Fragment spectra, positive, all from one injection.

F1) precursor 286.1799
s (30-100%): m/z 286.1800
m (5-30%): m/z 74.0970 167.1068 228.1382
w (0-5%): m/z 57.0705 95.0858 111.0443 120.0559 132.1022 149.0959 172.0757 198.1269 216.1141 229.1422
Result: Best ion formula, uncertain: C18H24NO2+. (p = 0.64). tR 3.8 min.

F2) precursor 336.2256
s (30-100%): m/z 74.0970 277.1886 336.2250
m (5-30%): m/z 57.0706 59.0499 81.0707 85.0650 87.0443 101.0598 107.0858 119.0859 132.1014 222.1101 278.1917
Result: Fragments with one fitting formula: 107.0858 C8H11+, 101.0598 C5H9O2+, 87.0443 C4H7O2+, 85.0650 C5H9O+, 74.0970 C4H12N+. No confident formula. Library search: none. tR 3.8 min.

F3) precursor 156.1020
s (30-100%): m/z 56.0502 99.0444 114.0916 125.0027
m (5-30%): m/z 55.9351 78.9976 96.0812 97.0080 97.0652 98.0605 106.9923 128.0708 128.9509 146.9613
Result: Mass differences fit C2H4 to 128.0708, C2H2O to 114.0916, C2H4O2 to 96.0812. Main product ions: 128.0708 C6H10NO2+, 114.0916 C6H12NO+, 99.0444 C5H7O2+, 98.0605 C5H8NO+, 96.0812 C6H10N+, 56.0502 C3H6N+. Ion C8H14NO2+, likely [M+H]+ of C8H13NO2; structure open. (p = 0.84). tR 3.8 min.

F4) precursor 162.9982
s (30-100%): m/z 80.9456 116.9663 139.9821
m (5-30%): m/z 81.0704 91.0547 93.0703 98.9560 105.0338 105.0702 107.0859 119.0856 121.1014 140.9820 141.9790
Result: Reads as inorganic or metal-containing ion. A better scan would help confirm this. (p = 0.78). tR 3.9 min.

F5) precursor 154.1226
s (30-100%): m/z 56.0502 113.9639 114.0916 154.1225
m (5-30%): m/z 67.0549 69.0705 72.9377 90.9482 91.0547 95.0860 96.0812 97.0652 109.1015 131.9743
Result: Mass differences fit CH3NO to 109.1015. Fragment formulas: 114.0916 C6H12NO+, 96.0812 C6H10N+, 56.0502 C3H6N+. Tentatively gabapentin, NCC1(CC(=O)O)CCCCC1 or a related isomer (C9H17NO2, [M+H-H2O]+). (p = 0.53). tR 3.9 min.
Structure candidates for C9H17NO2 [M+H-H2O]+, most likely first: 0.19 gabapentin, NCC1(CC(=O)O)CCCCC1 | 0.81 not listed

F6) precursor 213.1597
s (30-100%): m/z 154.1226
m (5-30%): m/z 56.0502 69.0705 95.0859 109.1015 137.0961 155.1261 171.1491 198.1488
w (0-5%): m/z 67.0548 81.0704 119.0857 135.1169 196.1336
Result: Mass differences fit C2H2O to 171.1491. Fragment formulas: 171.1491 C9H19N2O+, 154.1226 C9H16NO+, 109.1015 C8H13+, 56.0502 C3H6N+. Best ion formula, uncertain: C11H21N2O2+. (p = 0.84). tR 3.9 min.

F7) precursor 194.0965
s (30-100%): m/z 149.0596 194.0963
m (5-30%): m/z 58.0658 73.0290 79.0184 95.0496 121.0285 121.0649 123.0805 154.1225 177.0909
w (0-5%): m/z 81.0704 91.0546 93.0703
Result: Fragments with one fitting formula: 73.0290 C3H5O2+, 58.0658 C3H8N+. No confident formula. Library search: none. tR 3.9 min.

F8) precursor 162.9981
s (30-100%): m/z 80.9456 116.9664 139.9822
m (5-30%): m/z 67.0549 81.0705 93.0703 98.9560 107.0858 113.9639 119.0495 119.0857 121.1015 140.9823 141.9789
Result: Reads as inorganic or metal-containing ion. A better scan would help confirm this. (p = 0.78). tR 4.0 min.

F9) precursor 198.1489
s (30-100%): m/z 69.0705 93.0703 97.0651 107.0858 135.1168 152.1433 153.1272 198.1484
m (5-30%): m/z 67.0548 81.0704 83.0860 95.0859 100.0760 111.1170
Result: Mass differences fit CH3NO to 153.1272, CH2O2 to 152.1433, C3H9NO2 to 107.0858. Fragments: 152.1433 C10H18N+, 135.1168 C10H15+, 93.0703 C7H9+, 69.0705 C5H9+. Best ion formula, uncertain: C11H20NO2+. (p = 0.72). tR 4.0 min.

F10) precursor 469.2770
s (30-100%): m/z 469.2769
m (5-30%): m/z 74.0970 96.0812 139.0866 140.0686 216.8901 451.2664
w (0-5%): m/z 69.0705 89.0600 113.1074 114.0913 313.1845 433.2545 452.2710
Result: Fragments: 139.0866 C7H11N2O+, 96.0812 C6H10N+, 74.0970 C4H12N+. Tentatively O=C(O)CCCCCNc1nc(NCCCCCC(=O)O)nc(NCCCCCC(=O)O)n1 or a related isomer (C21H36N6O6, [M+H]+). Class: Fatty Acyls. (p = 0.52). tR 4.0 min.
Structure candidates for C21H36N6O6 [M+H]+, most likely first: 0.43 O=C(O)CCCCCNc1nc(NCCCCCC(=O)O)nc(NCCCCCC(=O)O)n1 | 0.57 not listed

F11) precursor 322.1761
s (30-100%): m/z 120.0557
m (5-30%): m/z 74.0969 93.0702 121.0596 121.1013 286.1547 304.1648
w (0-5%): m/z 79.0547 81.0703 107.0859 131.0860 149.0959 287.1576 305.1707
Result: Fragment formulas: 121.1013 C9H13+, 120.0557 C6H6N3+. Best ion formula, uncertain: C16H24N3O4+. (p = 0.75). tR 4.0 min.

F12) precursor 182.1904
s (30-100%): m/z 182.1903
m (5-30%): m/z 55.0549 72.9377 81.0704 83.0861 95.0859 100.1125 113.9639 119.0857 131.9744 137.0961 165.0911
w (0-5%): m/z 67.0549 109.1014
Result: Fragment formulas: 100.1125 C6H14N+, 83.0861 C6H11+. Composition C12H24N+; not identified further. tR 4.1 min.

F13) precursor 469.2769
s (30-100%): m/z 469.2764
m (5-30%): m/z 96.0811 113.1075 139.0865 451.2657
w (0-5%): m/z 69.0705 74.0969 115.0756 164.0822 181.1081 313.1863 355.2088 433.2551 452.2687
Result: Assigned ions: 139.0865 C7H11N2O+, 113.1075 C6H13N2+, 96.0811 C6H10N+, 74.0969 C4H12N+. Ion C21H37N6O6+, likely [M+H]+ of C21H36N6O6; structure open. Class: Fatty Acyls. (p = 0.89). tR 4.1 min.
Structure candidates for C21H36N6O6 [M+H]+, most likely first: 0.43 O=C(O)CCCCCNc1nc(NCCCCCC(=O)O)nc(NCCCCCC(=O)O)n1 | 0.57 not listed

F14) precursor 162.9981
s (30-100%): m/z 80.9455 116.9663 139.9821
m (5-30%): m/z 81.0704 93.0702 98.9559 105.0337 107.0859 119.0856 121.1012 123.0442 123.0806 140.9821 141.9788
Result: Reads as inorganic or metal-containing ion. A better scan would help confirm this. (p = 0.78). tR 4.2 min.

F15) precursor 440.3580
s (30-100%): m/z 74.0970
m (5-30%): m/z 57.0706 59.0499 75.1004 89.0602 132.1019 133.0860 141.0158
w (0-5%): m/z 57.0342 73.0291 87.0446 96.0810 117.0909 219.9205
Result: Best ion formula, uncertain: C22H50NO7+. The call may need more than this one scan. (p = 0.77). tR 4.2 min.

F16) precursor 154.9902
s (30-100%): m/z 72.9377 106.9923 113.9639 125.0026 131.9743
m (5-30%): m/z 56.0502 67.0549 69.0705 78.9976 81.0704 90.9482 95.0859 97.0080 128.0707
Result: Reads as iron adduct ion (FeC4H7N2O+). (p = 0.90). tR 4.2 min.

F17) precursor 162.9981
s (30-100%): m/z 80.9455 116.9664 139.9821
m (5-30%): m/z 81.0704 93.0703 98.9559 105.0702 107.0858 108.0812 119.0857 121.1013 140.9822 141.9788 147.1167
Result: Reads as inorganic or metal-containing ion. A better scan would help confirm this. (p = 0.78). tR 4.3 min.

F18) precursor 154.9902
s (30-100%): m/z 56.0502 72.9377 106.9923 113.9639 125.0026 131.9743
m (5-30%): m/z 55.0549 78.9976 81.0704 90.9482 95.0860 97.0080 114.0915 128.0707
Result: Reads as iron adduct ion (FeC4H7N2O+). (p = 0.90). tR 4.3 min.

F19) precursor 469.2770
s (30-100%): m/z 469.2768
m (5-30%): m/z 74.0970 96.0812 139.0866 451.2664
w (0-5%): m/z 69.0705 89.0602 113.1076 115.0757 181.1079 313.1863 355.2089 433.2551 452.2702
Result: Assigned ions: 96.0812 C6H10N+, 74.0970 C4H12N+. Ion C21H37N6O6+, likely [M+H]+ of C21H36N6O6; structure open. Class: Fatty Acyls. (p = 0.88). tR 4.3 min.
Structure candidates for C21H36N6O6 [M+H]+, most likely first: 0.43 O=C(O)CCCCCNc1nc(NCCCCCC(=O)O)nc(NCCCCCC(=O)O)n1 | 0.57 not listed

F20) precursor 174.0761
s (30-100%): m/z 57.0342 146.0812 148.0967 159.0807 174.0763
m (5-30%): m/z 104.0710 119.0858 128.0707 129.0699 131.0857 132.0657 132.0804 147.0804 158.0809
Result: Mass differences fit CO to 146.0812, C2H2O to 132.0657, CH2O2 to 128.0707. Composition C7H12NO4+; not identified further. tR 4.3 min.

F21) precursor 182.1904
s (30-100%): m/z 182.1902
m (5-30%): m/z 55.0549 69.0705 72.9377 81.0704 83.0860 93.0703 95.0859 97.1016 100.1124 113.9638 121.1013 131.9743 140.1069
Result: Assigned ions: 100.1124 C6H14N+, 83.0860 C6H11+, 69.0705 C5H9+. Best ion formula, uncertain: C12H24N+. (p = 0.81). tR 4.3 min.

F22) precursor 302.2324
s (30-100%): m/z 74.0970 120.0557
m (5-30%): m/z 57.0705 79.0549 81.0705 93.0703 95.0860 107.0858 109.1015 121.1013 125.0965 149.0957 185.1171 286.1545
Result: Main product ions: 125.0965 C8H13O+, 121.1013 C9H13+, 107.0858 C8H11+, 93.0703 C7H9+, 79.0549 C6H7+, 57.0705 C4H9+. Composition C16H32NO4+; not identified further. tR 4.4 min.

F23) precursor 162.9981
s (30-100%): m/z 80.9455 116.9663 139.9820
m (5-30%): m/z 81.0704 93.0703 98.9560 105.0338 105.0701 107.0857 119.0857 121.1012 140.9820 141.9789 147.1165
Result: Reads as inorganic or metal-containing ion. (p = 0.80). tR 4.4 min.

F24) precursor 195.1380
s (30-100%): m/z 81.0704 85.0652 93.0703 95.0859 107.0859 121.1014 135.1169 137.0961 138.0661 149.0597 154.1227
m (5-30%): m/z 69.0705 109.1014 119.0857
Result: Mass differences fit C2H4O2 to 135.1169. Fragments with one fitting formula: 137.0961 C9H13O+, 121.1014 C9H13+, 95.0859 C7H11+, 93.0703 C7H9+, 81.0704 C6H9+. No confident formula. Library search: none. tR 4.4 min.

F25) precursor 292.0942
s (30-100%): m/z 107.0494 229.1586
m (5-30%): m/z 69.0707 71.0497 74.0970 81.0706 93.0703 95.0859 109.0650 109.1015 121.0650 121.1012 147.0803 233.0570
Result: Fragments with one fitting formula: 121.1012 C9H13+, 121.0650 C8H9O+, 109.1015 C8H13+, 107.0494 C7H7O+, 71.0497 C4H7O+. No confident formula. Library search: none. tR 4.4 min.

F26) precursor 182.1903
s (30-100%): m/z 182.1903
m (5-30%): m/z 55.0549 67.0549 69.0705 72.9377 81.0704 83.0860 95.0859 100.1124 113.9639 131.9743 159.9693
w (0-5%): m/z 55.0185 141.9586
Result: Peaks explained: 100.1124 C6H14N+, 95.0859 C7H11+, 83.0860 C6H11+, 81.0704 C6H9+. Best ion formula, uncertain: C12H24N+. (p = 0.85). tR 4.4 min.

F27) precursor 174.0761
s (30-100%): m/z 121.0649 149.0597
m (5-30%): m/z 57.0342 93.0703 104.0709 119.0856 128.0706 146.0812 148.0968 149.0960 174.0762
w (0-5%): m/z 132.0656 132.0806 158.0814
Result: Composition C7H12NO4+; not identified further. A better scan would help confirm this. Some main peaks are unassigned, so the spectrum may be mixed. tR 4.5 min.

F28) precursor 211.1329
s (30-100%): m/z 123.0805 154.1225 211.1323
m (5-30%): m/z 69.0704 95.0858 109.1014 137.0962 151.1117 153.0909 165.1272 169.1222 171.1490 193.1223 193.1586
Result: Mass differences fit H2O to 193.1223, C2H2O to 169.1222, CH2O2 to 165.1272, C2H4O2 to 151.1117. Ion C12H19O3+, likely [M+H]+ of C12H18O3; structure open. (p = 0.83). tR 4.5 min.

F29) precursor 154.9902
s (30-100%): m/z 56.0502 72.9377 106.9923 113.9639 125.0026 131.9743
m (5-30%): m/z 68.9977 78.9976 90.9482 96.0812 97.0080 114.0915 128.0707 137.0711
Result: Reads as iron adduct ion (FeC4H7N2O+). (p = 0.90). tR 4.5 min.

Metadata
Source given for the study: environmental samples
MS platform: Q Exactive HF
Preparation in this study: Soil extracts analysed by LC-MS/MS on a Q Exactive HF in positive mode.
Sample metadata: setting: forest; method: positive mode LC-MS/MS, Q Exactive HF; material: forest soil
Study: Tuebingen Forest Soil Meta-Metabolome
Accession: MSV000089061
